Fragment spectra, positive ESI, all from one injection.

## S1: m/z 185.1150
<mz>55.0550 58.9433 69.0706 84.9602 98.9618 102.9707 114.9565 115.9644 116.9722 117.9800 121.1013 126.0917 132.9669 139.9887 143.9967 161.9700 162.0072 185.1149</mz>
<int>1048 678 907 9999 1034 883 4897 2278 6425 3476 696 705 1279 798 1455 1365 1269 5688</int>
Likely inorganic or metal-containing ion. This scan alone may not settle the call. (p = 0.78). It comes off at 221 s.

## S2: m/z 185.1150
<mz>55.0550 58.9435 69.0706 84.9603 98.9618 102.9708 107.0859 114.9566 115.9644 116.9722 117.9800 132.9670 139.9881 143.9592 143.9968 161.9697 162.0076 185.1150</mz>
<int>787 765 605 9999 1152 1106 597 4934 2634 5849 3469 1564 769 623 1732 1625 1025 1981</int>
Likely inorganic or metal-containing ion. This scan alone may not settle the call. (p = 0.78). It comes off at 224 s.

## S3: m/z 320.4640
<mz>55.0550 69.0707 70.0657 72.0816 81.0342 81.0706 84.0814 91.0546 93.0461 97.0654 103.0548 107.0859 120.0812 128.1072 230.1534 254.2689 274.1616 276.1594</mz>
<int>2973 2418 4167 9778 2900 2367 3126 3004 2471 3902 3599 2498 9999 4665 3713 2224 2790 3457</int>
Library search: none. Formula: undetermined. Fragments with one fitting formula: 120.0812 C8H10N+, 107.0859 C8H11+, 103.0548 C8H7+, 91.0546 C7H7+, 84.0814 C5H10N+, 81.0706 C6H9+, 72.0816 C4H10N+, 70.0657 C4H8N+, 69.0707 C5H9+, 55.0550 C4H7+. It comes off at 224 s.

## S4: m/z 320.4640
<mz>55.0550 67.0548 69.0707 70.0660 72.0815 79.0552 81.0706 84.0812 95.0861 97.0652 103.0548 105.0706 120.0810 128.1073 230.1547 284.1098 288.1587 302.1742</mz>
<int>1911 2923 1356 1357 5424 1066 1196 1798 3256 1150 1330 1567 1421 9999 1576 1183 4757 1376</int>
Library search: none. Formula: undetermined. Fragments with one fitting formula: 120.0810 C8H10N+, 105.0706 C8H9+, 103.0548 C8H7+, 95.0861 C7H11+, 84.0812 C5H10N+, 81.0706 C6H9+, 79.0552 C6H7+, 72.0815 C4H10N+, 70.0660 C4H8N+, 69.0707 C5H9+, 67.0548 C5H7+, 55.0550 C4H7+. It comes off at 225 s.

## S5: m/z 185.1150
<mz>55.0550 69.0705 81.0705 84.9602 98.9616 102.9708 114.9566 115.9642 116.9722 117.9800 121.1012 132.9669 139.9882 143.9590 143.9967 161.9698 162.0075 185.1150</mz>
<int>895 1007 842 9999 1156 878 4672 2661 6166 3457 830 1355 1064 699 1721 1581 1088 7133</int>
Likely inorganic or metal-containing ion. This scan alone may not settle the call. (p = 0.78). It comes off at 219 s.

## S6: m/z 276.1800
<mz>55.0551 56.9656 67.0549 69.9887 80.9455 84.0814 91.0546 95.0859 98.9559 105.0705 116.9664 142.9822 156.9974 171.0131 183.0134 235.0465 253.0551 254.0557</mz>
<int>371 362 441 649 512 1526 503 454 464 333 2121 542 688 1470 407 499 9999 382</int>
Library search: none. Formula: undetermined. Fragments with one fitting formula: 91.0546 C7H7+, 84.0814 C5H10N+. It comes off at 228 s.

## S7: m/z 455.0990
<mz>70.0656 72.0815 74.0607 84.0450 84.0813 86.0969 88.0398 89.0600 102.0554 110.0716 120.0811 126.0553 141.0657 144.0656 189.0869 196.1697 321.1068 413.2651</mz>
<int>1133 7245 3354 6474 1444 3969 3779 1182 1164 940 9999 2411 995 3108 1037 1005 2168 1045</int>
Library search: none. Formula: undetermined. Fragments with one fitting formula: 120.0811 C8H10N+, 102.0554 C4H8NO2+, 89.0600 C4H9O2+, 88.0398 C3H6NO2+, 86.0969 C5H12N+, 84.0813 C5H10N+, 84.0450 C4H6NO+, 74.0607 C3H8NO+, 72.0815 C4H10N+, 70.0656 C4H8N+. It comes off at 220 s.

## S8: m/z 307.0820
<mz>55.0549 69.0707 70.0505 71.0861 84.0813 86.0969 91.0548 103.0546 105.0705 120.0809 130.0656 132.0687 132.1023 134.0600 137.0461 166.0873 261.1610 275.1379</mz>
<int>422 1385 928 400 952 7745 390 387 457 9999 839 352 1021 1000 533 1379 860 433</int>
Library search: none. Formula: undetermined. Fragments with one fitting formula: 130.0656 C9H8N+, 120.0809 C8H10N+, 86.0969 C5H12N+, 84.0813 C5H10N+, 69.0707 C5H9+. It comes off at 223 s.

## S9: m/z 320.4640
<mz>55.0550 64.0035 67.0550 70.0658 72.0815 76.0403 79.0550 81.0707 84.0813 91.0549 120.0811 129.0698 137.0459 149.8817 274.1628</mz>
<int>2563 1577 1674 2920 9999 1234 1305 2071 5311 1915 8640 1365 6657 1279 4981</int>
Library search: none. Formula: undetermined. Fragments with one fitting formula: 120.0811 C8H10N+, 91.0549 C7H7+, 84.0813 C5H10N+, 81.0707 C6H9+, 79.0550 C6H7+, 76.0403 C2H6NO2+, 72.0815 C4H10N+, 70.0658 C4H8N+, 67.0550 C5H7+, 55.0550 C4H7+. It comes off at 221 s.

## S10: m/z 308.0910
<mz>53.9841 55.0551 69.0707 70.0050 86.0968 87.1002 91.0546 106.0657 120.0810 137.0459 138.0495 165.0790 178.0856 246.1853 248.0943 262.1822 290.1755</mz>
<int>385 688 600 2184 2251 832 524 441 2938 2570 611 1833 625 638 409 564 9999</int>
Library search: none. Formula: undetermined. Fragments with one fitting formula: 120.0810 C8H10N+, 91.0546 C7H7+, 86.0968 C5H12N+, 69.0707 C5H9+, 55.0551 C4H7+. It comes off at 226 s.

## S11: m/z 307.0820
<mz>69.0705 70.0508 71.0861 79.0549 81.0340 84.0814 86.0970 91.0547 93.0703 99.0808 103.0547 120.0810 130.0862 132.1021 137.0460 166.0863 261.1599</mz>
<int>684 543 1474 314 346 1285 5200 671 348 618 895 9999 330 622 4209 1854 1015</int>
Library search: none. Formula: undetermined. Fragments with one fitting formula: 120.0810 C8H10N+, 103.0547 C8H7+, 91.0547 C7H7+, 86.0970 C5H12N+, 84.0814 C5H10N+, 71.0861 C5H11+, 69.0705 C5H9+. It comes off at 226 s.

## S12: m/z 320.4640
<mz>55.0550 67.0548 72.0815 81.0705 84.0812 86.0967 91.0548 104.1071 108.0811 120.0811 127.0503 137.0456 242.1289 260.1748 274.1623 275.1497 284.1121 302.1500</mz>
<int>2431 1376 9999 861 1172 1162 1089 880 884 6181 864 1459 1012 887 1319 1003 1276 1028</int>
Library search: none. Formula: undetermined. Fragments with one fitting formula: 120.0811 C8H10N+, 108.0811 C7H10N+, 104.1071 C5H14NO+, 91.0548 C7H7+, 86.0967 C5H12N+, 84.0812 C5H10N+, 81.0705 C6H9+, 72.0815 C4H10N+, 67.0548 C5H7+, 55.0550 C4H7+. It comes off at 220 s.

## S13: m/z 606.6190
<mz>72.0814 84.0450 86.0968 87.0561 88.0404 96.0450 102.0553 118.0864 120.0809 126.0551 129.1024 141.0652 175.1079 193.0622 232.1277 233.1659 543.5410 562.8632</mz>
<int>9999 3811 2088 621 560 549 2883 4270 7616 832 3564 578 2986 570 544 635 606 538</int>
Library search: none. Tentative formulas, best first: C40H80NO2+ 0.64. Under C40H80NO2+: fragments: 120.0809 C8H10N+, 118.0864 C5H12NO2+, 102.0553 C4H8NO2+, 96.0450 C5H6NO+, 88.0404 C3H6NO2+, 86.0968 C5H12N+, 84.0450 C4H6NO+, 72.0814 C4H10N+. It comes off at 221 s.

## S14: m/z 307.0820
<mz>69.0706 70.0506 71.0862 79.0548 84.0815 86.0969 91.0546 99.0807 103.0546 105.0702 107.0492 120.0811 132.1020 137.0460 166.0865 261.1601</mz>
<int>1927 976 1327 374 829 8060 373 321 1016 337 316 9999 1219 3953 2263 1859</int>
Ion formula probably C16H11N4O3+. The call may need more than this one scan. It comes off at 225 s.

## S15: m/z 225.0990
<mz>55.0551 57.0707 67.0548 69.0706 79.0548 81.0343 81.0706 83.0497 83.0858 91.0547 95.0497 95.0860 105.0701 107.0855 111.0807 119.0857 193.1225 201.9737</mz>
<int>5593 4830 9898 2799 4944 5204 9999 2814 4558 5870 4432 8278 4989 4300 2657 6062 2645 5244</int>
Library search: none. Tentative formulas, best first: C9H13N4O3+ 0.25. Fragments with one fitting formula: 119.0857 C9H11+, 105.0701 C8H9+, 95.0860 C7H11+, 91.0547 C7H7+, 83.0858 C6H11+, 81.0706 C6H9+, 79.0548 C6H7+, 69.0706 C5H9+, 67.0548 C5H7+, 57.0707 C4H9+, 55.0551 C4H7+. It comes off at 220 s.

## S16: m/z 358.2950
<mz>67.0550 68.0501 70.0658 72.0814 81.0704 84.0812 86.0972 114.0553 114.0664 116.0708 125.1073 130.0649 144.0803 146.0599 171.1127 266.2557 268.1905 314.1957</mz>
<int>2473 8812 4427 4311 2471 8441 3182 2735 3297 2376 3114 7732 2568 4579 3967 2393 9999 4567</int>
<annotation>"C5H7+" "C4H6N+" "C4H8N+" "C4H10N+" "C6H9+" "C5H10N+" "C5H12N+" "C5H8NO2+" "" "C5H10NO2+" "" "C9H8N+" "C10H10N+" "" "" "" "" ""</annotation>
Ion formula probably C20H40NO4+. This scan alone may not settle the call. (p = 0.79). It comes off at 221 s.

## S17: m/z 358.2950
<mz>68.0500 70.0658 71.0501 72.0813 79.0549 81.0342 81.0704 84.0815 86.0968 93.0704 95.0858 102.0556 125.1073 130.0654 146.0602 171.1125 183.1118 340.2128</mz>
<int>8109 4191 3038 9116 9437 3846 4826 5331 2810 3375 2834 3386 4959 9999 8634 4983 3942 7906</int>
<annotation>"C4H6N+" "C4H8N+" "C4H7O+" "C4H10N+" "C6H7+" "C5H5O+" "C6H9+" "C5H10N+" "C5H12N+" "C7H9+" "C7H11+" "C4H8NO2+" "" "C9H8N+" "" "" "" ""</annotation>
Ion formula probably C20H40NO4+. This scan alone may not settle the call. (p = 0.79). It comes off at 225 s.

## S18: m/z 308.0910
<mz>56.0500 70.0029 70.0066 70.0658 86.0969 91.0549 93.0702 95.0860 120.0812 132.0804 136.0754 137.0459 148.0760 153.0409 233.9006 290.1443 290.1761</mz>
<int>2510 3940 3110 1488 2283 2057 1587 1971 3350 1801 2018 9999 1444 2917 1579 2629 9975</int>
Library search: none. Formula: undetermined. Fragments with one fitting formula: 120.0812 C8H10N+, 95.0860 C7H11+, 93.0702 C7H9+, 91.0549 C7H7+, 86.0969 C5H12N+, 70.0658 C4H8N+, 56.0500 C3H6N+. It comes off at 222 s.

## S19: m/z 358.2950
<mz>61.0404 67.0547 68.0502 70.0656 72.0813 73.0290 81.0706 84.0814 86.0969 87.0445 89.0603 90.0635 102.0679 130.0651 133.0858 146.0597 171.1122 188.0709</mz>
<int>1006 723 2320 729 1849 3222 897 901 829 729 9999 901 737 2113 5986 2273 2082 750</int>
<annotation>"" "C5H7+" "C4H6N+" "C4H8N+" "C4H10N+" "C3H5O2+" "C6H9+" "C5H10N+" "C5H12N+" "C4H7O2+" "" "" "" "C9H8N+" "" "" "" ""</annotation>
Ion formula probably C20H40NO4+. (p = 0.59). It comes off at 222 s.

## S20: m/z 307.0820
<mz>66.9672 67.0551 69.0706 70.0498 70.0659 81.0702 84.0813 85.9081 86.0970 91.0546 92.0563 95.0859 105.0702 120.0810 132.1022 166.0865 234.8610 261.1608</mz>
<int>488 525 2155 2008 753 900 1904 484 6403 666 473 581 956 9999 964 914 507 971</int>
Ion formula probably C16H11N4O3+. The call may need more than this one scan. It comes off at 222 s.

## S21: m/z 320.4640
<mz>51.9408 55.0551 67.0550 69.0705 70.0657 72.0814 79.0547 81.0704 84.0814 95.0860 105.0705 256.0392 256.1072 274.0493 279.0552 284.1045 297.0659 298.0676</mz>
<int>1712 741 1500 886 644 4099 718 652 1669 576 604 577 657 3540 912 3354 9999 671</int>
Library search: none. Formula: undetermined. Fragments with one fitting formula: 105.0705 C8H9+, 95.0860 C7H11+, 84.0814 C5H10N+, 81.0704 C6H9+, 79.0547 C6H7+, 72.0814 C4H10N+, 70.0657 C4H8N+, 69.0705 C5H9+, 67.0550 C5H7+, 55.0551 C4H7+. It comes off at 228 s.

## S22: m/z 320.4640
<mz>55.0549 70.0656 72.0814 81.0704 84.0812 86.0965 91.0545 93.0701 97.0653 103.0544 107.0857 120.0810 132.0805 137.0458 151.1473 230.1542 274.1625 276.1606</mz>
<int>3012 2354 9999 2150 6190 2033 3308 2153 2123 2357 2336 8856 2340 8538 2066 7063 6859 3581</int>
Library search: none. Formula: undetermined. Fragments with one fitting formula: 120.0810 C8H10N+, 107.0857 C8H11+, 103.0544 C8H7+, 93.0701 C7H9+, 91.0545 C7H7+, 86.0965 C5H12N+, 84.0812 C5H10N+, 81.0704 C6H9+, 72.0814 C4H10N+, 70.0656 C4H8N+, 55.0549 C4H7+. It comes off at 223 s.

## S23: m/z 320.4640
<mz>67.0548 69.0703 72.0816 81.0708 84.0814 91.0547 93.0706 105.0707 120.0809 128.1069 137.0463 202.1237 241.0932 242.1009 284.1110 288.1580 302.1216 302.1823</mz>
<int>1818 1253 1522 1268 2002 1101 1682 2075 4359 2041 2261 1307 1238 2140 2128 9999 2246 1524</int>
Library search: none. Formula: undetermined. Fragments with one fitting formula: 120.0809 C8H10N+, 105.0707 C8H9+, 93.0706 C7H9+, 91.0547 C7H7+, 84.0814 C5H10N+, 81.0708 C6H9+, 72.0816 C4H10N+, 69.0703 C5H9+, 67.0548 C5H7+. It comes off at 227 s.

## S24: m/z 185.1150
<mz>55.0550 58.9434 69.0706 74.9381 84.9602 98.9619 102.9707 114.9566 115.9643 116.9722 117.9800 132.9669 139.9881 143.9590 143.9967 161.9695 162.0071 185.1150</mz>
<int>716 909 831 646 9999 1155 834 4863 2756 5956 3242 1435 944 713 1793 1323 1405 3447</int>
Likely inorganic or metal-containing ion. This scan alone may not settle the call. (p = 0.78). It comes off at 222 s.

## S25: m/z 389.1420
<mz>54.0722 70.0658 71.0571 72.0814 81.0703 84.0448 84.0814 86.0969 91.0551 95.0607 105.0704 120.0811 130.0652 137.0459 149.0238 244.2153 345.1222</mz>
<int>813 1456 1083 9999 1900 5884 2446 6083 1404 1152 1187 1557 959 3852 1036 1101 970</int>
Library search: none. Formula: undetermined. Fragments with one fitting formula: 120.0811 C8H10N+, 105.0704 C8H9+, 95.0607 C5H7N2+, 91.0551 C7H7+, 86.0969 C5H12N+, 84.0814 C5H10N+, 84.0448 C4H6NO+, 81.0703 C6H9+, 72.0814 C4H10N+, 70.0658 C4H8N+. It comes off at 221 s.

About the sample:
Species: Papio
Acquired on: Q Exactive
Preparation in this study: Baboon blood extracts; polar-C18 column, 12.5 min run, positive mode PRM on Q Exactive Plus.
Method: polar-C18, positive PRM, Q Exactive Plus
Material: blood
Dataset: Massive UTEP BB Pos PRM 04192019
